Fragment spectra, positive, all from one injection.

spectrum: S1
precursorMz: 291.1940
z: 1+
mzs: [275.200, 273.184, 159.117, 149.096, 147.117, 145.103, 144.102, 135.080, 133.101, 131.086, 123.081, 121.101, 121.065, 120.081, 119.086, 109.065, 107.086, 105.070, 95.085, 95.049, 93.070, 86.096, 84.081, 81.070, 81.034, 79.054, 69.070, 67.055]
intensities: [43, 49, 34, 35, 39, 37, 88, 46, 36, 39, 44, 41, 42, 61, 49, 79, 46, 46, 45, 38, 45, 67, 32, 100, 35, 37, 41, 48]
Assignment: Neutral losses: H2O to 273.184. Small ions: 159.117 C12H15+, 147.117 C11H15+, 133.101 C10H13+, 131.086 C10H11+, 119.086 C9H11+, 107.086 C8H11+, 105.070 C8H9+, 95.085 C7H11+, 93.070 C7H9+, 86.096 C5H12N+, 84.081 C5H10N+, 81.070 C6H9+, 79.054 C6H7+, 69.070 C5H9+, 67.055 C5H7+. Retention time: 3.1 min.

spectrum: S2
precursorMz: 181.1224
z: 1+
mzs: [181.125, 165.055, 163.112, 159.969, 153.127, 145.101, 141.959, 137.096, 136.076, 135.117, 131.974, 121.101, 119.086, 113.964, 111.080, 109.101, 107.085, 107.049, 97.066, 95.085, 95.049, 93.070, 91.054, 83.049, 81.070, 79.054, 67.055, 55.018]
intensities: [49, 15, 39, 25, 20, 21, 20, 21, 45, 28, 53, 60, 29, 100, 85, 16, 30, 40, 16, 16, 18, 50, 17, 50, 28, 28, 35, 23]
ion: [null, null, "C11H15O+ (loss of H2O)", null, "C10H17O+ (loss of CO)", "C11H13+ (loss of 2 H2O)", null, "C9H13O+ (loss of C2H4O)", null, "C10H15+ (loss of CH2O2)", null, null, "C9H11+ (loss of C2H6O2)", null, "C7H11O+ (loss of C4H6O)", "C8H13+ (loss of C3H4O2)", "C8H11+ (loss of C3H6O2)", "C7H7O+ (loss of C4H10O)", "C6H9O+ (loss of C5H8O)", "C7H11+ (loss of C4H6O2)", "C6H7O+ (loss of C5H10O)", "C7H9+ (loss of C4H8O2)", "C7H7+ (loss of C4H10O2)", "C5H7O+ (loss of C6H10O)", "C6H9+", "C6H7+", "C5H7+", "C3H3O+"]
Assignment: Composition C11H17O2+; not identified further. (p = 1.00). Retention time: 3.1 min.

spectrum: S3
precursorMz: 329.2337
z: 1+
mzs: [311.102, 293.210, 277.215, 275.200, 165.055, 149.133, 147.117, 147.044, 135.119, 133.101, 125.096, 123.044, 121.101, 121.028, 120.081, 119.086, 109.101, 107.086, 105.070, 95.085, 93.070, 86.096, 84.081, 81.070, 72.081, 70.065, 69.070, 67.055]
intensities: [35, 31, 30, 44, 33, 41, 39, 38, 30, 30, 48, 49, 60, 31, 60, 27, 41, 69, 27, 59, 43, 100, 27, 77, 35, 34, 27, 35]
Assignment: Small ions: 149.133 C11H17+, 120.081 C8H10N+, 119.086 C9H11+, 109.101 C8H13+, 107.086 C8H11+, 105.070 C8H9+, 95.085 C7H11+, 93.070 C7H9+, 86.096 C5H12N+, 84.081 C5H10N+, 81.070 C6H9+, 72.081 C4H10N+, 70.065 C4H8N+, 69.070 C5H9+, 67.055 C5H7+. Retention time: 3.1 min.

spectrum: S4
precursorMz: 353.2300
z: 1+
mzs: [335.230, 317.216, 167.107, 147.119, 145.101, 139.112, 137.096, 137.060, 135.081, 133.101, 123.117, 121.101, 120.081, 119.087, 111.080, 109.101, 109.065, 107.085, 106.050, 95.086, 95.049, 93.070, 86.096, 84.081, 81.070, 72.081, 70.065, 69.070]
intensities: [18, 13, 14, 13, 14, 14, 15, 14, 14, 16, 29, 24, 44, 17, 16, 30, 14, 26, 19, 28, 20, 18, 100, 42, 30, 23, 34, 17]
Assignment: Small ions: 145.101 C11H13+, 133.101 C10H13+, 123.117 C9H15+, 120.081 C8H10N+, 109.101 C8H13+, 107.085 C8H11+, 106.050 C3H8NO3+, 95.086 C7H11+, 93.070 C7H9+, 86.096 C5H12N+, 84.081 C5H10N+, 81.070 C6H9+, 72.081 C4H10N+, 70.065 C4H8N+, 69.070 C5H9+. Retention time: 3.1 min.

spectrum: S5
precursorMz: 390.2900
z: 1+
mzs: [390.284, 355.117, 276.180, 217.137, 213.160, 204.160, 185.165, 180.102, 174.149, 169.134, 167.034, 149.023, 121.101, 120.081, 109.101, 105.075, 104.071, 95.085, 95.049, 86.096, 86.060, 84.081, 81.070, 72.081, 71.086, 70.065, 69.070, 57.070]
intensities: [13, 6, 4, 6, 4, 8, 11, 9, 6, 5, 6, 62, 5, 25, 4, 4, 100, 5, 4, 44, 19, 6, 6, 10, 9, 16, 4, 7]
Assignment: Small ions: 120.081 C8H10N+, 104.071 C4H10NO2+, 95.085 C7H11+, 86.096 C5H12N+, 86.060 C4H8NO+, 84.081 C5H10N+, 81.070 C6H9+, 72.081 C4H10N+, 71.086 C5H11+, 70.065 C4H8N+, 57.070 C4H9+. Retention time: 3.1 min.

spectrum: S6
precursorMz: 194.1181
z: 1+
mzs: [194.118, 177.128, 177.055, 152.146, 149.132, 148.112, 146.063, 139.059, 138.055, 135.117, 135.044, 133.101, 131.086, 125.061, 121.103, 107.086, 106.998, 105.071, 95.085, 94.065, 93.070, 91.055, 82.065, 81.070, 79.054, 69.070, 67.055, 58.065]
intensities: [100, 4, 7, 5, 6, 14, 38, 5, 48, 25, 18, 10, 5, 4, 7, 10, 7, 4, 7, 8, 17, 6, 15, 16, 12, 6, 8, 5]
ion: ["precursor", null, null, null, null, "C10H14N+ (loss of CH2O2)", null, null, "C7H8NO2+ (loss of C4H8)", "C10H15+ (loss of CHNO2)", "C8H7O2+ (loss of C3H9N)", "C10H13+ (loss of CH3NO2)", "C10H11+ (loss of CH5NO2)", null, null, "C8H11+ (loss of C3H5NO2)", null, "C8H9+ (loss of C3H7NO2)", "C7H11+ (loss of C4H5NO2)", "C6H8N+", "C7H9+", "C7H7+", "C5H8N+", "C6H9+", "C6H7+", "C5H9+", "C5H7+", "C3H8N+"]
Assignment: Ion C11H16NO2+, likely [M+H]+ of C11H15NO2; structure open. (p = 0.72). Retention time: 3.1 min.

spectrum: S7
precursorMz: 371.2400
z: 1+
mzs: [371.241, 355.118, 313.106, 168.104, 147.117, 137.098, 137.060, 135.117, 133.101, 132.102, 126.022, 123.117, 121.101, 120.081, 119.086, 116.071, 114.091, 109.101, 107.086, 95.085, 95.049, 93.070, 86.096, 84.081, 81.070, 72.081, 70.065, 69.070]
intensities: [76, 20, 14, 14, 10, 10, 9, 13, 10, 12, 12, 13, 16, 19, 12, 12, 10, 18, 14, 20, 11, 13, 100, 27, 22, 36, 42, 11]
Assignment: Small ions: 147.117 C11H15+, 135.117 C10H15+, 133.101 C10H13+, 123.117 C9H15+, 120.081 C8H10N+, 119.086 C9H11+, 116.071 C5H10NO2+, 109.101 C8H13+, 107.086 C8H11+, 95.085 C7H11+, 93.070 C7H9+, 86.096 C5H12N+, 84.081 C5H10N+, 81.070 C6H9+, 72.081 C4H10N+, 70.065 C4H8N+, 69.070 C5H9+. Retention time: 3.1 min.

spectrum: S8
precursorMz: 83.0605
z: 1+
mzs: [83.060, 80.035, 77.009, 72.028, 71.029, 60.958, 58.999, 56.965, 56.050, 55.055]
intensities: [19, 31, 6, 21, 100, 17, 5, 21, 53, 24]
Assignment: Composition C4H7N2+; not identified further. A better scan would help confirm this. Much of the strong signal is not assigned to this ion. Retention time: 3.1 min.

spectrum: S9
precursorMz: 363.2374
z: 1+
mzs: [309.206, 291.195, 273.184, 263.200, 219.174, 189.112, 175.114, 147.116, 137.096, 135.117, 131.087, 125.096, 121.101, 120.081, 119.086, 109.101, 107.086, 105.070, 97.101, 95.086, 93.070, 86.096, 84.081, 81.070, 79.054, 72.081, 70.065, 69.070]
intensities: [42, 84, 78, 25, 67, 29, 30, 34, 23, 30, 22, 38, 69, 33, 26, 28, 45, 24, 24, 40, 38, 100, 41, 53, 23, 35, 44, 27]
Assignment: Neutral losses: 3 H2O to 309.206. Small ions: 135.117 C10H15+, 120.081 C8H10N+, 119.086 C9H11+, 109.101 C8H13+, 107.086 C8H11+, 105.070 C8H9+, 97.101 C7H13+, 95.086 C7H11+, 93.070 C7H9+, 86.096 C5H12N+, 84.081 C5H10N+, 81.070 C6H9+, 79.054 C6H7+, 72.081 C4H10N+, 70.065 C4H8N+, 69.070 C5H9+. Formula candidates: C19H31N4O3+, score 0.11. Retention time: 3.2 min.

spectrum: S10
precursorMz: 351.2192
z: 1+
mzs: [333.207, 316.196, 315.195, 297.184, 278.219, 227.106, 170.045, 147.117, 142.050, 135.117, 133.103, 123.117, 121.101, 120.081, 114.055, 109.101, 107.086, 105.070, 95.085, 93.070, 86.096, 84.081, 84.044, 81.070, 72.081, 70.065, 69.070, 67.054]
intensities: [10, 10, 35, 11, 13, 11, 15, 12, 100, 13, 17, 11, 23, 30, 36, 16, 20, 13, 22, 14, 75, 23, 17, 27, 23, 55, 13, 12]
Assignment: Small ions: 147.117 C11H15+, 142.050 C6H8NO3+, 135.117 C10H15+, 123.117 C9H15+, 120.081 C8H10N+, 114.055 C5H8NO2+, 109.101 C8H13+, 107.086 C8H11+, 105.070 C8H9+, 95.085 C7H11+, 93.070 C7H9+, 86.096 C5H12N+, 84.081 C5H10N+, 84.044 C4H6NO+, 81.070 C6H9+, 72.081 C4H10N+, 70.065 C4H8N+, 69.070 C5H9+, 67.054 C5H7+. Retention time: 3.2 min.

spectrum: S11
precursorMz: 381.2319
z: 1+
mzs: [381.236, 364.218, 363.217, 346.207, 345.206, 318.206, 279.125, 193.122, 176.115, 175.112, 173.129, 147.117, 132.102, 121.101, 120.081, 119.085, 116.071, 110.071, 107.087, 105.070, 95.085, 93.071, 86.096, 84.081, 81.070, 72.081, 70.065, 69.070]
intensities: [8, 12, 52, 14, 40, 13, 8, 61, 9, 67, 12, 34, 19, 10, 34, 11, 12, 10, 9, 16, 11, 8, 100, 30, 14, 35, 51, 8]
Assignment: Small ions: 147.117 C11H15+, 120.081 C8H10N+, 119.085 C9H11+, 116.071 C5H10NO2+, 107.087 C8H11+, 105.070 C8H9+, 95.085 C7H11+, 93.071 C7H9+, 86.096 C5H12N+, 84.081 C5H10N+, 81.070 C6H9+, 72.081 C4H10N+, 70.065 C4H8N+, 69.070 C5H9+. Retention time: 3.2 min.

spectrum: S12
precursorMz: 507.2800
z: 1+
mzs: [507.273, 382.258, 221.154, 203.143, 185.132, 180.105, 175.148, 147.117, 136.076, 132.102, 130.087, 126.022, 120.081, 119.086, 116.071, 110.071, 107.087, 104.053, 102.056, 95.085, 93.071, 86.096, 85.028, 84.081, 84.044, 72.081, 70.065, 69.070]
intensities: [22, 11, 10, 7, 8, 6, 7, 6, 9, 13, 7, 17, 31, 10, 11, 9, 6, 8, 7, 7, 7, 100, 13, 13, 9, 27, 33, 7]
ion: [null, null, "C14H21O2+", "C14H19O+", "C14H17+", null, "C13H19+", "C11H15+", "C8H10NO+", "C6H14NO2+", "C6H12NO2+", null, "C8H10N+", "C9H11+", "C5H10NO2+", "C5H8N3+", "C8H11+", null, "C4H8NO2+", "C7H11+", "C7H9+", "C5H12N+", "C4H5O2+", "C5H10N+", "C4H6NO+", "C4H10N+", "C4H8N+", "C5H9+"]
Assignment: Ion formula probably C25H39N4O7+. A better scan would help confirm this. (p = 0.71). Retention time: 3.2 min.

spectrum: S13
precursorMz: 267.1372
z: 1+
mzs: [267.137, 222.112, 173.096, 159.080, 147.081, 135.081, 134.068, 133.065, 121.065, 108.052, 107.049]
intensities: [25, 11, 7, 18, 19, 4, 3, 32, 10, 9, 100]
ion: ["precursor", null, "C12H13O+ (loss of C6H6O)", "C11H11O+", "C10H11O+", "C9H11O+", null, "C9H9O+", "C8H9O+", null, "C7H7O+"]
Assignment: Ion C18H19O2+, likely [M+H]+ of C18H18O2; structure open. (p = 0.78). Retention time: 3.3 min.
Possible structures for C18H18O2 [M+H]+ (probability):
- 4b,5,6,10b,11,12-hexahydrochrysene-2,8-diol, Oc1ccc2c(c1)CCC1c3ccc(O)cc3CCC21, p=0.08
- Oc1ccc2c(c1)CCC1(C2)Cc2ccc(O)cc2C1, p=0.05
- Oc1ccc2c(c1)CC1(CC2)Cc2ccc(O)cc2C1, p=0.04
- something else, p=0.83

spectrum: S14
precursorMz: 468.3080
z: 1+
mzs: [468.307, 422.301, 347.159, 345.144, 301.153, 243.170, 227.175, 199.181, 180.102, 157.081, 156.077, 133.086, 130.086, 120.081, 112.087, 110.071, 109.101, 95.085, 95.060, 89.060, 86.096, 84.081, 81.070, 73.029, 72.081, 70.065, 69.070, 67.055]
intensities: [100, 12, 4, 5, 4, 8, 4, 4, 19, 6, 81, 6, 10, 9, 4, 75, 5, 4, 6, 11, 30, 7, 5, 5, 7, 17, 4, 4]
ion: ["precursor", "C23H40N3O4+ (loss of CH2O2)", null, null, null, "C12H23N2O3+", "C12H23N2O2+", "C11H23N2O+", "C10H14NO2+", null, "C6H10N3O2+", null, "C6H12NO2+", "C8H10N+", "C5H10N3+", "C5H8N3+", "C8H13+", "C7H11+", "C5H7N2+", null, "C5H12N+", "C5H10N+", "C6H9+", "C3H5O2+", "C4H10N+", "C4H8N+", "C5H9+", "C5H7+"]
Assignment: Ion C24H42N3O6+, likely [M+H]+ of C24H41N3O6; structure open. (p = 0.74). Retention time: 3.3 min.
Possible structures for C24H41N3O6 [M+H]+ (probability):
- CCCCCCCCC1OOC(CCCCCCCC(=O)NC(Cc2cnc[nH]2)C(=O)O)O1 (in silico), p=0.11
- something else, p=0.89

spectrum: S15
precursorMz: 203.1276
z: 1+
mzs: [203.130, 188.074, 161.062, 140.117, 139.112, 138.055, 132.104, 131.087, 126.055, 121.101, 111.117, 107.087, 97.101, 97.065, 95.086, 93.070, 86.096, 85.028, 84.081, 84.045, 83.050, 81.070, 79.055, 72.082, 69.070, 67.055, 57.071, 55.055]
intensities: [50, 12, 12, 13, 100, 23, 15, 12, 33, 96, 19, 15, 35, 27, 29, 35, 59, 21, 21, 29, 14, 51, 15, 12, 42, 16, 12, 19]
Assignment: Neutral losses: CH2O2 + H2O to 139.112, C6H10O4 to 57.071. Small ions: 111.117 C8H15+, 97.101 C7H13+, 95.086 C7H11+, 86.096 C5H12N+, 85.028 C4H5O2+, 84.081 C5H10N+, 81.070 C6H9+, 72.082 C4H10N+, 69.070 C5H9+, 67.055 C5H7+, 57.071 C4H9+, 55.055 C4H7+. Retention time: 3.3 min.

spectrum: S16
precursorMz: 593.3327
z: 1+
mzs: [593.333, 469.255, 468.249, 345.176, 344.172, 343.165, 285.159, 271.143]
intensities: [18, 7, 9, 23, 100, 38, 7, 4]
ion: ["precursor", "C28H37O6+", "C26H34N3O5+", null, null, "C19H23N2O4+", "C17H21N2O2+", null]
Assignment: Ion C33H45N4O6+, likely [M+H]+ of C33H44N4O6; structure open. Likely class: Tetrapyrroles and derivatives. (p = 0.74). Retention time: 3.3 min.
Possible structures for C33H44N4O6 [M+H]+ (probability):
- CCC1=C(C)C(Cc2[nH]c(C=C3N=C(CC4NC(=O)C(C)C4CC)C(C)=C3CCC(=O)O)c(CCC(=O)O)c2C)NC1=O (in silico), p=0.16
- something else, p=0.84

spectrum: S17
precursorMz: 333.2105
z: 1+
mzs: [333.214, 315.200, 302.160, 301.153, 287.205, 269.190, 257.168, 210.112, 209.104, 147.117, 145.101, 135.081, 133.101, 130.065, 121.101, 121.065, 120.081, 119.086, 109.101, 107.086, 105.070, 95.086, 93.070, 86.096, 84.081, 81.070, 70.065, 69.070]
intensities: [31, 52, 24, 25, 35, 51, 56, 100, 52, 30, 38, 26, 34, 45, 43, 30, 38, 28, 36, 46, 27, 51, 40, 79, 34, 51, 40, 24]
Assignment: Neutral losses: H2O to 315.200, CH2O2 to 287.205. Small ions: 147.117 C11H15+, 145.101 C11H13+, 133.101 C10H13+, 130.065 C9H8N+, 120.081 C8H10N+, 119.086 C9H11+, 109.101 C8H13+, 107.086 C8H11+, 105.070 C8H9+, 95.086 C7H11+, 93.070 C7H9+, 86.096 C5H12N+, 84.081 C5H10N+, 81.070 C6H9+, 70.065 C4H8N+, 69.070 C5H9+. Retention time: 3.3 min.

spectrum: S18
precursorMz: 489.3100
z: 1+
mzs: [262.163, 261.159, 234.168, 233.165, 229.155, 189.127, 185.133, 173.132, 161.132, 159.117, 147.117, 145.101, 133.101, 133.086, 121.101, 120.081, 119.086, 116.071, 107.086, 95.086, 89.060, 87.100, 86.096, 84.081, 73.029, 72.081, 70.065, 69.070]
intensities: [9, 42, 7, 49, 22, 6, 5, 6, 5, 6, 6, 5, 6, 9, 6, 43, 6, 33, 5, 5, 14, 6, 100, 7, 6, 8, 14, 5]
ion: [null, "C15H21N2O2+", null, "C14H21N2O+", "C11H21N2O3+", "C13H17O+", "C14H17+", "C13H17+", "C12H17+", "C12H15+", "C11H15+", "C11H13+", "C10H13+", null, null, "C8H10N+", "C9H11+", "C5H10NO2+", "C8H11+", "C7H11+", null, null, "C5H12N+", "C5H10N+", "C3H5O2+", "C4H10N+", "C4H8N+", "C5H9+"]
Assignment: Ion C26H41N4O5+, likely [M+H]+ of C26H40N4O5; structure open. A better scan would help confirm this. (p = 0.89). Retention time: 3.3 min.
Possible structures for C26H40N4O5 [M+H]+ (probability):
- CCC(C)C(N)C(=O)NC(Cc1ccccc1)C(=O)NC(C(=O)N1CCCC1C(=O)O)C(C)CC (in silico), p=0.07
- CCC(C)C(N)C(=O)NC(Cc1ccccc1)C(=O)NC(CC(C)C)C(=O)N1CCCC1C(=O)O (in silico), p=0.03
- something else, p=0.90

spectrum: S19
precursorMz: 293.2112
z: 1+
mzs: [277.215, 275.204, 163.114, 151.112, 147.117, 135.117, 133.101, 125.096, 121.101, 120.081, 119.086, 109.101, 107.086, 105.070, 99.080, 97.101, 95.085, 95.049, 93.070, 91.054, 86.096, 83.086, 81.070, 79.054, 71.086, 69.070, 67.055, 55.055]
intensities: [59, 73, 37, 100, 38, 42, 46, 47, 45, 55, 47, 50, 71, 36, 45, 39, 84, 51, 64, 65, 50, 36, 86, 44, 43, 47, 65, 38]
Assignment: Small ions: 147.117 C11H15+, 135.117 C10H15+, 133.101 C10H13+, 119.086 C9H11+, 109.101 C8H13+, 107.086 C8H11+, 105.070 C8H9+, 97.101 C7H13+, 95.085 C7H11+, 93.070 C7H9+, 91.054 C7H7+, 86.096 C5H12N+, 83.086 C6H11+, 81.070 C6H9+, 79.054 C6H7+, 71.086 C5H11+, 69.070 C5H9+, 67.055 C5H7+, 55.055 C4H7+. Retention time: 3.3 min.

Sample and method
Sample origin: Mus musculus
Instrument: Q Exactive
Treatment: air (control)
Genotype: Ldlr knockout
Medium: high-fat diet
Method: RPLC positive mode Q Exactive
Material: feces
Health: healthy
Time: age 10 weeks
Study: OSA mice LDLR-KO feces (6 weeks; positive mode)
